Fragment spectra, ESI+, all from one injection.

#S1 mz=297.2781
tall (> 50 %): 57.070 [C4H9+] 69.070 [C5H9+] 81.070 [C6H9+] 83.086 [C6H11+] 95.086 [C7H11+] 97.101 [C7H13+] 121.101 [C9H13+] 135.117 [C10H15+] 149.133 [C11H17+] 247.242 [C18H31+ loss of CH6O2]
Tentatively the lipid FA 18:1 methyl ester (C19H36O2, [M+H]+). Confidence 0.65. Eluted at 7.9 min.

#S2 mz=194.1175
tall (> 50 %): 135.044 [C8H7O2+ loss of C3H9N] 194.118 [C11H16NO2+ (precursor)]
medium (15–50 %): 58.066 [C3H8N+]
short (≤ 15 %): 107.049 [C7H7O+ loss of C4H9NO]
Tentatively (4-carboxyphenyl)methyl-trimethylazanium, C[N+](C)(C)Cc1ccc(C(=O)O)cc1 (C11H16NO2, [M]+). Confidence 0.58. Eluted at 7.9 min.
Structure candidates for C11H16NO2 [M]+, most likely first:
(4-carboxyphenyl)methyl-trimethylazanium, C[N+](C)(C)Cc1ccc(C(=O)O)cc1 (0.58)
(3-carboxyphenyl)methyl-trimethylazanium, C[N+](C)(C)Cc1cccc(C(=O)O)c1 (0.06)
none of these (0.36)

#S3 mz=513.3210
tall (> 50 %): 197.081 [C10H13O4+]
medium (15–50 %): 90.977
short (≤ 15 %): 93.023 109.101 [C8H13+] 121.101 [C9H13+] 135.117 [C10H15+] 231.100 237.112 [C13H17O4+] 325.207 353.942
Ion C31H45O6+, likely [M+H]+ of C31H44O6; structure open. This scan alone may not settle the call. Confidence 0.72. Eluted at 7.9 min.
